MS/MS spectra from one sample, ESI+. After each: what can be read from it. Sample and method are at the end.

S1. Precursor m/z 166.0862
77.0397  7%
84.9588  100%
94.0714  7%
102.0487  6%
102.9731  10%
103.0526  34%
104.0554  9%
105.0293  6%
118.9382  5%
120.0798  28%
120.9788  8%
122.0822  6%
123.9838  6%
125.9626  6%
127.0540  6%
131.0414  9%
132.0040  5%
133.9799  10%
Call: Ion formula C9H12NO2+; adduct and structure open. A better scan would help confirm this. Much of the strong signal is not assigned to this ion. Retention time: 1.0 min.

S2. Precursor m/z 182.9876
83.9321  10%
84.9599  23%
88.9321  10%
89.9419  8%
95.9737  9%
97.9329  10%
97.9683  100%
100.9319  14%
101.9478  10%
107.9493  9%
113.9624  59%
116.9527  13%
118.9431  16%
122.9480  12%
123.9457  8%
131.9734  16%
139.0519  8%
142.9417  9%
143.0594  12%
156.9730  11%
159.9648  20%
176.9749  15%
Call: Ion formula probably C9H4NaOS+. Much of the strong signal is not assigned to this ion. Retention time: 1.2 min.

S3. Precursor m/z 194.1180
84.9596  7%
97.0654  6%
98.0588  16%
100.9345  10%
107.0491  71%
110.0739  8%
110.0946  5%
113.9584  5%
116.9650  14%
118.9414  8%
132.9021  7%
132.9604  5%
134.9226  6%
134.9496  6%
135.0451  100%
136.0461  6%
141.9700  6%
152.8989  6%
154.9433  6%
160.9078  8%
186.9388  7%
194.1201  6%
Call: Ion formula C11H16NO2+; adduct and structure open. Retention time: 1.2 min.

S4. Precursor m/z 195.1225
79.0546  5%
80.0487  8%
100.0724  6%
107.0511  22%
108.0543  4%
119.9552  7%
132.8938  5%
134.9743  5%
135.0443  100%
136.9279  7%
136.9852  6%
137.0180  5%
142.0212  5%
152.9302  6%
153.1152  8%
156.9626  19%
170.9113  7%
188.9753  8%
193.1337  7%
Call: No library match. No confident formula. By mass alone: 80.0487 C5H6N+, 79.0546 C6H7+. Retention time: 1.3 min.

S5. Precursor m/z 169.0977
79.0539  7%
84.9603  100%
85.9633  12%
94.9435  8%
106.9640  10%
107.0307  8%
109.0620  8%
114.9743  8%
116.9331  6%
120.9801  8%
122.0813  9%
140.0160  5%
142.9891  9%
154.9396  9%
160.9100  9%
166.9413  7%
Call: Ion formula probably C8H13N2O2+. A better scan would help confirm this. Much of the strong signal is not assigned to this ion. Retention time: 1.4 min.

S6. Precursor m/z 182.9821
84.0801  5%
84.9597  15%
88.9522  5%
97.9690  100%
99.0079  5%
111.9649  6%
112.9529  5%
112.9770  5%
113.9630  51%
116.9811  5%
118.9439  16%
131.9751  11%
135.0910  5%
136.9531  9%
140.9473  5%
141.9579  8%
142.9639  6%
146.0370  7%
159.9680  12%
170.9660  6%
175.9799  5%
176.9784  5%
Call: Reads as inorganic or metal-containing ion. Confidence 0.80. Retention time: 1.7 min.

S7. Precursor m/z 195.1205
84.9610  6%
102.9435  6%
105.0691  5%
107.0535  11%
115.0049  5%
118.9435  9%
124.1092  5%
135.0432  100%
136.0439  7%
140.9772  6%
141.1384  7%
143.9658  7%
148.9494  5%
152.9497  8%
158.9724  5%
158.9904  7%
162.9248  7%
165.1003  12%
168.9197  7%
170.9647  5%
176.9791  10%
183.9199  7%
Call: Ion formula probably C11H16NO2+. The selected precursor is its M+1 isotope peak. Confidence 0.83. Retention time: 2.0 min.

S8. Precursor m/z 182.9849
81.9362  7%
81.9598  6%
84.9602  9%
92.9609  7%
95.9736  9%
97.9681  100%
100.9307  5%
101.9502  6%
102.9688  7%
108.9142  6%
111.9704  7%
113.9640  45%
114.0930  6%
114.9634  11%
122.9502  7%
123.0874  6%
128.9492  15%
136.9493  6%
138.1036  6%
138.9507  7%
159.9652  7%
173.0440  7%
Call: Reads as inorganic or metal-containing ion. Confidence 0.65. Retention time: 2.1 min.

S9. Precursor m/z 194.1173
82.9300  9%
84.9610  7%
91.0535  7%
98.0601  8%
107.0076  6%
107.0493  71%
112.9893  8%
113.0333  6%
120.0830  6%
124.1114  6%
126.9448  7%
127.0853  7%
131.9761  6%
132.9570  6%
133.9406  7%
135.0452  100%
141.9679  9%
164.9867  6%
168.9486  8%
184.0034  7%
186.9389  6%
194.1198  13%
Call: Ion formula C11H16NO2+; adduct and structure open. Retention time: 2.2 min.

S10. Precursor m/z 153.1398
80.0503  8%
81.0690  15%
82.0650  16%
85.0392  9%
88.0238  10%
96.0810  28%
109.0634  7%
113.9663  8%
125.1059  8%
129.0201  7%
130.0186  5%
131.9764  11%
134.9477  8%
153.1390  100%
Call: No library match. No confident formula. By mass alone: 96.0810 C6H10N+, 82.0650 C5H8N+, 80.0503 C5H6N+. Retention time: 2.3 min.

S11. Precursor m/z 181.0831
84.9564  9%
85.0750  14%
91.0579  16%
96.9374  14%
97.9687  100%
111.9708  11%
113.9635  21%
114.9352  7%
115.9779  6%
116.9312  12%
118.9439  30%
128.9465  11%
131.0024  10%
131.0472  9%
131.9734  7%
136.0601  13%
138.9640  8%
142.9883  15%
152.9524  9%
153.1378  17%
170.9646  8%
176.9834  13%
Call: Reads as inorganic or metal-containing ion. A better scan would help confirm this. Confidence 0.73. Retention time: 2.3 min.

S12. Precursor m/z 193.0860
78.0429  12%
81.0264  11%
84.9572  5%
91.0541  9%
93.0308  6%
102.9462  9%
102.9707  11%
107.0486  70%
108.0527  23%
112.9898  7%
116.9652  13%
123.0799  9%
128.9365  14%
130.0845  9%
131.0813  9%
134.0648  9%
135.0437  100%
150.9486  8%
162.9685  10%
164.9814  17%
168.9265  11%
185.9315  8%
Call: C11H13O3+; most likely C11H12O3 as [M+H]+. No structure assigned. Confidence 0.81. Retention time: 2.6 min.
Chance of each structure for C11H12O3 [M+H]+: 17% Piperonyl acetone, CC(=O)CCc1ccc2c(c1)OCO2; 4% Helional, CC(C=O)Cc1ccc2c(c1)OCO2; 79% not listed
Annotated peaks: 91.0541: C7H7+; 107.0486: C7H7O+; 123.0799: C8H11O+; 135.0437: C8H7O2+

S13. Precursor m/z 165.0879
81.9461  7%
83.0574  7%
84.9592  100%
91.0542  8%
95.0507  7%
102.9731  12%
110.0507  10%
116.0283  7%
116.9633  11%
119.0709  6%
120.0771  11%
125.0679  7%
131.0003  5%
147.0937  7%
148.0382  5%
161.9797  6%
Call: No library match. No confident formula. By mass alone: 119.0709 C5H11O3+, 91.0542 C7H7+. Retention time: 2.8 min.

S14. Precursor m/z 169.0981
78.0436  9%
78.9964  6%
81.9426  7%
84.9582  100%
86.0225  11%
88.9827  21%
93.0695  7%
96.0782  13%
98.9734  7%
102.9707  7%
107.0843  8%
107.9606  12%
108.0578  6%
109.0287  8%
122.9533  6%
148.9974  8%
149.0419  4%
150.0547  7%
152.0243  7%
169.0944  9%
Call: Ion formula probably C8H13N2O2+. A better scan would help confirm this. Much of the strong signal is not assigned to this ion. Retention time: 2.9 min.

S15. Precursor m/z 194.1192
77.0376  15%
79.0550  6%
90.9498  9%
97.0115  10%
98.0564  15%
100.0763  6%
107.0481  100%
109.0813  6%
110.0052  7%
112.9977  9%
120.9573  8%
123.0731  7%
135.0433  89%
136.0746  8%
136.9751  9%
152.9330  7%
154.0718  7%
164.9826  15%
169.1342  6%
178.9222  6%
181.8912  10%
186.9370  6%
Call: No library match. No confident formula. By mass alone: 100.0763 C5H10NO+, 79.0550 C6H7+. Retention time: 3.0 min.

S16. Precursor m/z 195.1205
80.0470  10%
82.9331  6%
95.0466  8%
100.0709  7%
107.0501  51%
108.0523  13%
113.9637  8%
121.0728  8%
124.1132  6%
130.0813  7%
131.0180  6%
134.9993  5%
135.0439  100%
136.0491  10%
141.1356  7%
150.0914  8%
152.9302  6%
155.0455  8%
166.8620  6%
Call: Ion formula C11H16NO2+; adduct and structure open. The selected precursor is its M+1 isotope peak. Confidence 0.91. Retention time: 3.3 min.

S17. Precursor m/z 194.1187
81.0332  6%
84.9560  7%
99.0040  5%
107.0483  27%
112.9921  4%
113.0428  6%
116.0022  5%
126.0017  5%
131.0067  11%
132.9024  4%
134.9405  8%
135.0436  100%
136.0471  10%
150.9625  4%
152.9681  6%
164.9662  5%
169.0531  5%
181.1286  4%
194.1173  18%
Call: Ion formula C11H16NO2+; adduct and structure open. A better scan would help confirm this. Confidence 0.94. Retention time: 3.4 min.
Chance of each structure: 11% (4-carboxyphenyl)methyl-trimethylazanium, C[N+](C)(C)Cc1ccc(C(=O)O)cc1 as [M]+; 3% 2-phenyl-2-(trimethylazaniumyl)acetate, C[N+](C)(C)C(C(=O)[O-])c1ccccc1 as [M+H]+; 3% C[N+](C)(C)CC(=O)c1ccc(O)cc1 as [M]+ (in silico); 83% not listed
Annotated peaks: 81.0332: C5H5O+; 107.0483: C7H7O+; 135.0436: C8H7O2+; 194.1173: C11H16NO2+ (precursor)

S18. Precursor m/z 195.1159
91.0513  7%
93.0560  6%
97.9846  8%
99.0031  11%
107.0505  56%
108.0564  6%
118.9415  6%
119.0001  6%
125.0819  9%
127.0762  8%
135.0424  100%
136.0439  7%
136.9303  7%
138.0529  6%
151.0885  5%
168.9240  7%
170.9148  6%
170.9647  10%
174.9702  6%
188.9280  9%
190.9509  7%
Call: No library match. No confident formula. Retention time: 3.5 min.

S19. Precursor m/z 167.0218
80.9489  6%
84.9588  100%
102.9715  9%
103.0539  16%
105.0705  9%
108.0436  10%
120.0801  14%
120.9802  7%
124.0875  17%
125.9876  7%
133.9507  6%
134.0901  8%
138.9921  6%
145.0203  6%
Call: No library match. No confident formula. Retention time: 3.6 min.

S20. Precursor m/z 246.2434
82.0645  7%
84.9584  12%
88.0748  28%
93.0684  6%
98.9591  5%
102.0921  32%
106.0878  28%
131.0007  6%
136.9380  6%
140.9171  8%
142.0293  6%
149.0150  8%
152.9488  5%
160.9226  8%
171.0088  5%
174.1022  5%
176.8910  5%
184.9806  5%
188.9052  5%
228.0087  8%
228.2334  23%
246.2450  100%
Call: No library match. No confident formula. Precursor loses H2O to 228.2334. By mass alone: 102.0921 C5H12NO+, 88.0748 C4H10NO+. Retention time: 3.6 min.

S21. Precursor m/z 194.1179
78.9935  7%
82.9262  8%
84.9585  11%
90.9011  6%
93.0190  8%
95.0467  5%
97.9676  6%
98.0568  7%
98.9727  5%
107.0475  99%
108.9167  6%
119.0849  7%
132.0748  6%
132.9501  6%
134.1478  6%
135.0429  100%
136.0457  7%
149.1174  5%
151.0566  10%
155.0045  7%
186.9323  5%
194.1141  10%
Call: Ion formula C11H16NO2+; adduct and structure open. A better scan would help confirm this. Retention time: 3.7 min.

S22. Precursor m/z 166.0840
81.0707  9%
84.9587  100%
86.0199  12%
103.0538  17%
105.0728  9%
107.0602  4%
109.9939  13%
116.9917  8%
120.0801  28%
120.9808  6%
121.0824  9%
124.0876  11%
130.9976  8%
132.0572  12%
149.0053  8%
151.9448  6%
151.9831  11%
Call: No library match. No confident formula. By mass alone: 120.0801 C8H10N+, 103.0538 C8H7+, 81.0707 C6H9+. Commonly read as 120.0801 (phenylalanine immonium), though other structures fit. Retention time: 3.8 min.

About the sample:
MS platform: maXis
Method: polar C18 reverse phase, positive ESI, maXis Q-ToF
Run type: blank
Project: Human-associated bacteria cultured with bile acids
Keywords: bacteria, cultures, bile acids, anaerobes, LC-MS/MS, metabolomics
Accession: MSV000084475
